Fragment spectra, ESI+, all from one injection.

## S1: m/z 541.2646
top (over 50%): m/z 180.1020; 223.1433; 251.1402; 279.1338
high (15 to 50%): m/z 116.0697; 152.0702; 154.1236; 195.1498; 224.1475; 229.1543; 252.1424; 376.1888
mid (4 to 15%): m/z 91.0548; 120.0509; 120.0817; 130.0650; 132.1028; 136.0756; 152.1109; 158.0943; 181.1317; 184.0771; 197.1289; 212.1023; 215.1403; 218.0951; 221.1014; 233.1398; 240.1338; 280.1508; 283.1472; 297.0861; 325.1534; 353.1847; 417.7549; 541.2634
Low-mass fragments fit 130.0650 C9H8N+, 120.0817 C8H10N+, 116.0697 C5H10NO2+, 91.0548 C7H7+. Retention 3.1 min.

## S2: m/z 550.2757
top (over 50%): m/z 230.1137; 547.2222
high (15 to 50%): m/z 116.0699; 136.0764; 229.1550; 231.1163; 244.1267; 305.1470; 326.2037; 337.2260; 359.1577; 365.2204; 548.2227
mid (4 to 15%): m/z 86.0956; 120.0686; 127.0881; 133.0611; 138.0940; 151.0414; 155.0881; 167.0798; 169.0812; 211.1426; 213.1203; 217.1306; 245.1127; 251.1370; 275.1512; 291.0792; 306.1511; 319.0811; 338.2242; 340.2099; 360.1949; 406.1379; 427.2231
Low-mass fragments fit 136.0764 C8H10NO+, 116.0699 C5H10NO2+, 86.0956 C5H12N+. Commonly read as 136.0764 (tyrosine immonium), though other structures fit. Retention 3.1 min.

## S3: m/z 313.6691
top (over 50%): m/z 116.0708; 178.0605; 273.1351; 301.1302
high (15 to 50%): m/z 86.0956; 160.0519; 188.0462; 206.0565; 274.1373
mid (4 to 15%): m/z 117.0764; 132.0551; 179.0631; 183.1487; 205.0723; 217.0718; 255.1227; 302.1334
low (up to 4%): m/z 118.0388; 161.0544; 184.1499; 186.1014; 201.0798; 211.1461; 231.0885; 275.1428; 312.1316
Low-mass fragments fit 86.0956 C5H12N+. Commonly read as 86.0956 (leucine or isoleucine immonium), though other structures fit. Retention 3.1 min.

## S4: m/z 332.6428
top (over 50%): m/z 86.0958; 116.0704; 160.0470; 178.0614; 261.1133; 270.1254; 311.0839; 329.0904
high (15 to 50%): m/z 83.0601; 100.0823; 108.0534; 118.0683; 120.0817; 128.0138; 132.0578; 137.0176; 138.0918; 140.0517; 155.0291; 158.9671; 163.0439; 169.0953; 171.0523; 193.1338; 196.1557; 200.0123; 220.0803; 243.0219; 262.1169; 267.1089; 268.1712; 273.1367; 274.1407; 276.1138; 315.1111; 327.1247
Low-mass fragments fit 116.0704 C5H10NO2+, 86.0958 C5H12N+, 83.0601 C4H7N2+. Commonly read as 86.0958 (leucine or isoleucine immonium), though other structures fit. Retention 3.1 min.

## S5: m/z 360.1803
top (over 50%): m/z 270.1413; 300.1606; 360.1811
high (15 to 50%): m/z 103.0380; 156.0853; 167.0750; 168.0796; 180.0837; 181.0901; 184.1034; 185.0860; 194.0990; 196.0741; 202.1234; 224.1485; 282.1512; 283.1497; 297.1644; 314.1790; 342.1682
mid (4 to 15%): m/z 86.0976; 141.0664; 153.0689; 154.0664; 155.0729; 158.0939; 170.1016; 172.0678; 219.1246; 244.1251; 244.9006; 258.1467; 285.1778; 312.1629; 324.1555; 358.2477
Ion formula probably C20H26NO5+. This scan alone may not settle the call. Retention 3.2 min.

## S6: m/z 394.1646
top (over 50%): m/z 304.1275 [C17H20O5+•]; 334.1439 [C21H20NO3+]; 394.1647 [precursor]
high (15 to 50%): m/z 86.0945; 103.0372; 116.0716; 155.0707 [C8H11O3+]; 156.0784; 180.0526; 182.0942 [C10H14O3+•]; 237.1251 [C17H17O+]; 258.1214; 288.1354; 292.1318 [C19H18NO2+]; 305.1373 [C17H21O5+]; 316.1317 [C21H18NO2+]; 348.1644; 376.1530 [C23H22NO4+]
mid (4 to 15%): m/z 105.0695 [C8H9+]; 139.0574; 146.0953 [C10H12N+]; 160.0516 [C10H8O2+•]; 168.0802 [C12H10N+]; 179.0814; 184.0728 [C9H12O4+•]; 197.1318 [C15H17+]; 212.0503; 249.1452; 259.1261; 268.2568; 317.1360; 332.1304; 335.1454; 342.1751; 346.1065 [C21H16NO4+]; 371.1152
Ion formula probably C23H24NO5+. Retention 3.2 min.

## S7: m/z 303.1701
top (over 50%): m/z 188.0712 [C11H10NO2+]
high (15 to 50%): m/z 146.0585 [C9H8NO+]; 159.0904 [C10H11N2+]; 205.1008 [C16H13+]
mid (4 to 15%): m/z 86.0958 [C5H12N+]; 99.0785; 115.0505 [C4H7N2O2+]; 118.0651 [C8H8N+]; 130.0654 [C9H8N+]; 132.0797 [C9H10N+]; 137.0698 [C7H9N2O+]; 143.0695 [C7H11O3+]; 144.0811 [C10H10N+]; 160.0968 [C7H14NO3+]; 170.0600 [C11H8NO+]; 187.0888; 189.0723; 206.0958 [C15H12N+]; 257.1676; 301.1678
low (up to 4%): m/z 107.0485; 116.0654; 121.0945; 131.0237; 160.0543; 162.1115; 178.0302; 184.1371; 187.7896; 200.0781; 240.1307; 244.9674; 245.1530; 250.1926; 259.1178; 259.1781
C17H23N2O3+; most likely C17H22N2O3 as [M+H]+. No structure assigned. Retention 3.2 min.
Ranked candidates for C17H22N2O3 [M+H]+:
2-(hexanoylamino)-3-(1H-indol-3-yl)propanoic acid, CCCCCC(=O)NC(Cc1c[nH]c2ccccc12)C(=O)O (in silico) (0.09)
3-(1H-indol-3-yl)-2-(3-methylpentanoylamino)propanoic acid, CCC(C)CC(=O)NC(Cc1c[nH]c2ccccc12)C(=O)O (0.08)
CC(C)C(C)C(=O)NC(Cc1c[nH]c2ccccc12)C(=O)O (0.07)
none of these (0.76)

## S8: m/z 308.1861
top (over 50%): m/z 136.0770; 182.0802 [C9H12NO3+]
high (15 to 50%): m/z 165.0560 [C12H7N+•]; 183.0860
mid (4 to 15%): m/z 119.0465; 123.0442 [C7H7O2+]; 127.1121 [C8H15O+]; 137.0788; 166.0586; 306.2241
low (up to 4%): m/z 91.0541; 105.0333; 147.0397; 186.0940; 193.1368; 199.1497; 210.0381; 219.0683; 226.0744; 246.1036; 262.1736; 265.2274; 267.1029
[M+H]+ of C17H25NO4; probably Tyr-C8:0, CCCCCCCC(=O)NC(Cc1ccc(O)cc1)C(=O)O or a near isomer. This scan alone may not settle the call. Retention 3.2 min.
Ranked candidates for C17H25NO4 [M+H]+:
Tyr-C8:0, CCCCCCCC(=O)NC(Cc1ccc(O)cc1)C(=O)O (0.38)
none of these (0.62)

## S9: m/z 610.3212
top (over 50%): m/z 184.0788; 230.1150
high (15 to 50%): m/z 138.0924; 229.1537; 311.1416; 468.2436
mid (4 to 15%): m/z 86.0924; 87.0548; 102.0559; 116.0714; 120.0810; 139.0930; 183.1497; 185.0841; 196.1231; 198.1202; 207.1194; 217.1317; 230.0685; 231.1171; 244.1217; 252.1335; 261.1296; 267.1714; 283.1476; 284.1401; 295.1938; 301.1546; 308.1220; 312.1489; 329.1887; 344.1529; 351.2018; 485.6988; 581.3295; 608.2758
Low-mass fragments fit 120.0810 C8H10N+, 116.0714 C5H10NO2+, 87.0548 C3H7N2O+. Retention 3.2 min.

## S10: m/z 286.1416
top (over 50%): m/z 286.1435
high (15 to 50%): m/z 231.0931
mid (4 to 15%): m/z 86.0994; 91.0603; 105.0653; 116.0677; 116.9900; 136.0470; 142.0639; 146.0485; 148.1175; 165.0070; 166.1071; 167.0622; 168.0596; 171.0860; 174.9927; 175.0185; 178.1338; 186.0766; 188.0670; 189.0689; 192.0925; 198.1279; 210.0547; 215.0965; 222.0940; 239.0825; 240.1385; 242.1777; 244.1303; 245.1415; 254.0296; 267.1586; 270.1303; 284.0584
Neutral losses: C2H2O to 244.1303. Retention 3.2 min.

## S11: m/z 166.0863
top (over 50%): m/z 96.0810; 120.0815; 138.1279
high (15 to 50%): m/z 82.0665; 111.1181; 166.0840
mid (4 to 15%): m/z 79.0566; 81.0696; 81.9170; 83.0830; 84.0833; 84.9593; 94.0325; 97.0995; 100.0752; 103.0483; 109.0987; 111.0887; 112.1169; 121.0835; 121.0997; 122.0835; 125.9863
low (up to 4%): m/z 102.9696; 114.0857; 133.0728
C9H12NO2+; most likely C9H11NO2 as [M+H]+. No structure assigned. Retention 3.2 min.

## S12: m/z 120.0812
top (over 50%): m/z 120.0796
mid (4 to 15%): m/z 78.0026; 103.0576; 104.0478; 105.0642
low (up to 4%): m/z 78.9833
Ion formula probably C8H10N+. Possibly formed in the source. Retention 3.2 min.

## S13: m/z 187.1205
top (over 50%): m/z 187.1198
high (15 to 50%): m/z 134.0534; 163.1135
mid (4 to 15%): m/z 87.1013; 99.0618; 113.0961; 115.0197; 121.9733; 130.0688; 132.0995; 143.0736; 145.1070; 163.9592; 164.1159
Ion formula probably C10H16N2Na+. This ion alone may not settle the call. Retention 3.3 min.

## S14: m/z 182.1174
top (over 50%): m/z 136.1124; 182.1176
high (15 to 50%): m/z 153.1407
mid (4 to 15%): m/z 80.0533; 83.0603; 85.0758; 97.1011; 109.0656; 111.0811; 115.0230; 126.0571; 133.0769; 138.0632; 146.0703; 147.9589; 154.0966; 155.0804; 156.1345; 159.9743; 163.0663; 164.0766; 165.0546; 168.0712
C10H16NO2+; most likely C10H15NO2 as [M+H]+. No structure assigned. Retention 3.3 min.

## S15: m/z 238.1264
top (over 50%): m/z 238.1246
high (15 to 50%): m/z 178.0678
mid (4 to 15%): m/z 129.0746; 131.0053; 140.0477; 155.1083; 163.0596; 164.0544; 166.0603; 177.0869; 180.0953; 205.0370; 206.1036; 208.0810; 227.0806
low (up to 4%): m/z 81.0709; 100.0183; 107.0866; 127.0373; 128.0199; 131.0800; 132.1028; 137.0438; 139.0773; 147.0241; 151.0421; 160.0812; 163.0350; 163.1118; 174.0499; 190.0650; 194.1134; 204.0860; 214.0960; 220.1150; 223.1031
Neutral losses: H2O to 220.1150. Low-mass fragments fit 131.0800 C5H11N2O2+. Retention 3.3 min.

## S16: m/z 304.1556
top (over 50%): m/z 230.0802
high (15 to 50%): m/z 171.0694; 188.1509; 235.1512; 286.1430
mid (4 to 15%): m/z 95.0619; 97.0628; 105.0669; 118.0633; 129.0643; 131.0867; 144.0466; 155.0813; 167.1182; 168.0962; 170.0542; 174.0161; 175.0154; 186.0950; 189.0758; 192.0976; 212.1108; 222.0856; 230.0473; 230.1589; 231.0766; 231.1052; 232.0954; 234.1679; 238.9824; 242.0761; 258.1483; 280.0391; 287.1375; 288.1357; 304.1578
Ion formula probably C17H22NO4+. Retention 3.3 min.

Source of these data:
Species named by the depositors: Homo sapiens
Acquired on: maXis
Preparation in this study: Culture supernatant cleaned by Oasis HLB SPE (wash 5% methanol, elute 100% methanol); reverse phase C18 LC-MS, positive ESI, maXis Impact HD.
Sample: extract: SPE, 100% methanol elution; material: culture supernatant; method: C18 reverse phase, positive ESI, maXis Impact HD; setting: anaerobic; medium: tryptic soy broth; strain: Bacteroides sp. 1 1 30
Project: HMP cultures full set
Keywords: bacteria, cultures, gut
